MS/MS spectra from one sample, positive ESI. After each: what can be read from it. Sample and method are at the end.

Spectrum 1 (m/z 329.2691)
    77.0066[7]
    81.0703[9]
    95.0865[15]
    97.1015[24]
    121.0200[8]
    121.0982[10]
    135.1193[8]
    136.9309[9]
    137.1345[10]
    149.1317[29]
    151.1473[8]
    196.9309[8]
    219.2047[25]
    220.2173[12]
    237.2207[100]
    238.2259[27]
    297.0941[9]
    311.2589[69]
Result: Tentatively the lipid MG 16:1 (C19H36O4, [M+H]+). Eluted at 340 s.
Peaks: m/z 311.2589 C19H35O3+ (H2O lost) | m/z 237.2207 C16H29O+ (C3H8O3 lost) | m/z 151.1473 C11H19+ | m/z 149.1317 C11H17+ | m/z 97.1015 C7H13+ | m/z 81.0703 C6H9+

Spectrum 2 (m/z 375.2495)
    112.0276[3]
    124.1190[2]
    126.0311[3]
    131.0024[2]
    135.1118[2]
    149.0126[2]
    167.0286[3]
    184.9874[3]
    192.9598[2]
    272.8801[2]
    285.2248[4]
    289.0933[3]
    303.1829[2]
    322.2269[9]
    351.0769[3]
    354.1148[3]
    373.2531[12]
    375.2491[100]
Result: Ion formula C21H36NaO4+; adduct and structure open. This ion alone may not settle the call. Eluted at 330 s.

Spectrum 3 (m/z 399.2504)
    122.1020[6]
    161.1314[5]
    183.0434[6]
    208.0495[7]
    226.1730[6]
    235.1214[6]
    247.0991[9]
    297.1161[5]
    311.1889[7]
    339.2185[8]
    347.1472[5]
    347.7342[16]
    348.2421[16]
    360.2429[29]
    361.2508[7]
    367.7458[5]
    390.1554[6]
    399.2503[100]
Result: Tentative composition C23H36NaO4+. This ion alone may not settle the call. Eluted at 340 s.

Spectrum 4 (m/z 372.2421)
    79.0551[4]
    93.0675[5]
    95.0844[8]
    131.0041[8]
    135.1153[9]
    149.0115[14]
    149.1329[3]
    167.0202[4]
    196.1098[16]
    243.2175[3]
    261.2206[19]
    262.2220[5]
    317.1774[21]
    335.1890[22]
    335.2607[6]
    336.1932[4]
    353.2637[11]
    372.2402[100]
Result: By mass alone: 149.1329 C11H17+. Eluted at 334 s.

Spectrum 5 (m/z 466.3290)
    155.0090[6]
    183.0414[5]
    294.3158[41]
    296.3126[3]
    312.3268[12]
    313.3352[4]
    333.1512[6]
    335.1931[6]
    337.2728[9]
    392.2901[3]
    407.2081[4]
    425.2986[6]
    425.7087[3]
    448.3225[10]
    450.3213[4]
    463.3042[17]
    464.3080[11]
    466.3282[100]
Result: Tentatively the lipid LPE O-18:1 (C23H48NO6P, [M+H]+). Eluted at 339 s.
Peaks: m/z 466.3282 C23H49NO6P+ precursor | m/z 425.2986 C21H46O6P+ (C2H3N lost) | m/z 392.2901 C20H43NO4P+ (C3H6O2 lost) | m/z 337.2728 C21H37O3+ | m/z 312.3268 C20H42NO+ | m/z 294.3158 C20H40N+ | m/z 183.0414 C5H12O5P+ | m/z 155.0090 C3H8O5P+

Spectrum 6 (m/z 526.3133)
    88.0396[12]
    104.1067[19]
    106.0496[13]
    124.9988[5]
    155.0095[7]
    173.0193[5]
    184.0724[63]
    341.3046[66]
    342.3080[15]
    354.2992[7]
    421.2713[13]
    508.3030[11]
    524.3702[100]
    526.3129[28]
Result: Ion formula C24H49NO9P+; adduct and structure open. Eluted at 332 s.
Peaks: m/z 526.3129 C24H49NO9P+ precursor | m/z 508.3030 C24H47NO8P+ (H2O lost) | m/z 421.2713 C21H42O6P+ | m/z 354.2992 C21H40NO3+ | m/z 341.3046 C21H41O3+ | m/z 184.0724 C5H15NO4P+ | m/z 173.0193 C3H10O6P+ | m/z 155.0095 C3H8O5P+ | m/z 124.9988 C2H6O4P+ | m/z 106.0496 C3H8NO3+ | m/z 104.1067 C5H14NO+ | m/z 88.0396 C3H6NO2+

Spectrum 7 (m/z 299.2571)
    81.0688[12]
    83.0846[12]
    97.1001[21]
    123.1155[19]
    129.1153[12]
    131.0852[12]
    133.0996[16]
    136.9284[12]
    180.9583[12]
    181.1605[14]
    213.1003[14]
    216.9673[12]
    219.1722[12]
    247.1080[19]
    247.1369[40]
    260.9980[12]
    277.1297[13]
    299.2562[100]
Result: Tentative composition C18H35O3+. Eluted at 339 s.

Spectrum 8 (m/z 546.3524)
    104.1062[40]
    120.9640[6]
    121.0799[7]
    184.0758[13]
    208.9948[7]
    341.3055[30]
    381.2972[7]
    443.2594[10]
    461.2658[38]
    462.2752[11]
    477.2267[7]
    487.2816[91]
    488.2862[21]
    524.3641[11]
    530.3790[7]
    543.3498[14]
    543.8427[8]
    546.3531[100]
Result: Ion formula C26H54NNaO7P+; adduct and structure open. Eluted at 331 s.

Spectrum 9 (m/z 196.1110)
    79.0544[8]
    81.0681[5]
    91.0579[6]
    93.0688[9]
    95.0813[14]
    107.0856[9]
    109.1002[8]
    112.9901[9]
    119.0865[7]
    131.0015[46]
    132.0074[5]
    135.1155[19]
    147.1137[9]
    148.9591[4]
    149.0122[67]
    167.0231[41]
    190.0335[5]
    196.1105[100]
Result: By mass alone: 107.0856 C8H11+, 79.0544 C6H7+. Eluted at 333 s.

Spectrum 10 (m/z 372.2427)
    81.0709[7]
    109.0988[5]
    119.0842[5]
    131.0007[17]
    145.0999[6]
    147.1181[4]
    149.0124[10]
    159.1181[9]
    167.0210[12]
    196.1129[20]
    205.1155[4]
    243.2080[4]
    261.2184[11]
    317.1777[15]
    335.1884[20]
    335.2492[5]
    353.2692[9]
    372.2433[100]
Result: Unknown. Eluted at 335 s.

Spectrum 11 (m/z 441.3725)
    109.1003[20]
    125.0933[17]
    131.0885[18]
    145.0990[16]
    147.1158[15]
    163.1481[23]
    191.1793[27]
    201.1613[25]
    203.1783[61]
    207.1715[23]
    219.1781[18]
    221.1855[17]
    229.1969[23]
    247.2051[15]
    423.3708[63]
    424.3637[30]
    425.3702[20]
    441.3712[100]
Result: Ion formula C30H49O2+; adduct and structure open. Eluted at 337 s.

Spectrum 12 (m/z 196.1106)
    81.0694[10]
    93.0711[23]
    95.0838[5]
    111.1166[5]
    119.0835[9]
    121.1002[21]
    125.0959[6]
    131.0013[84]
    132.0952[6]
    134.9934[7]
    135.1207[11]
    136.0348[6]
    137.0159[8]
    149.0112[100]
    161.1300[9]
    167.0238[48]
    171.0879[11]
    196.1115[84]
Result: By mass alone: 121.1002 C9H13+, 81.0694 C6H9+. Eluted at 332 s.

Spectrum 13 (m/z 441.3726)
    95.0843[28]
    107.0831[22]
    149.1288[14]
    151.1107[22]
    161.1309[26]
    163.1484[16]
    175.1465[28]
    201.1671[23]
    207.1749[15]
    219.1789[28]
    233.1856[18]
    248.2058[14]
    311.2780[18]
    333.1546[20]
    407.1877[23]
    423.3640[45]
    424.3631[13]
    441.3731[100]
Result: Ion formula C30H49O2+; adduct and structure open. Eluted at 336 s.

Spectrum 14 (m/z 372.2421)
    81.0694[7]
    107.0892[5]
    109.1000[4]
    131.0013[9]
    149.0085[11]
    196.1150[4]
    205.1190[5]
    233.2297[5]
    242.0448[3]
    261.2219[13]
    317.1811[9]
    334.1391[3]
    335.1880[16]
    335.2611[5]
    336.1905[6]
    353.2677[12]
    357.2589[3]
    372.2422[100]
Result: By mass alone: 81.0694 C6H9+. Eluted at 337 s.

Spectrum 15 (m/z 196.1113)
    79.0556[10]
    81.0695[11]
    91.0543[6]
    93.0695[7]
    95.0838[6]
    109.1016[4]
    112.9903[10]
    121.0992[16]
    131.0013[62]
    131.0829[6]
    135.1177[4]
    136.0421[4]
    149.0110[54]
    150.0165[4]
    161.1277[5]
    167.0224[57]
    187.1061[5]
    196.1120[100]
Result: By mass alone: 91.0543 C7H7+, 81.0695 C6H9+. Eluted at 336 s.

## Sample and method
Sample origin: Mus musculus
MS platform: maXis
Health: autism spectrum disorder model
Data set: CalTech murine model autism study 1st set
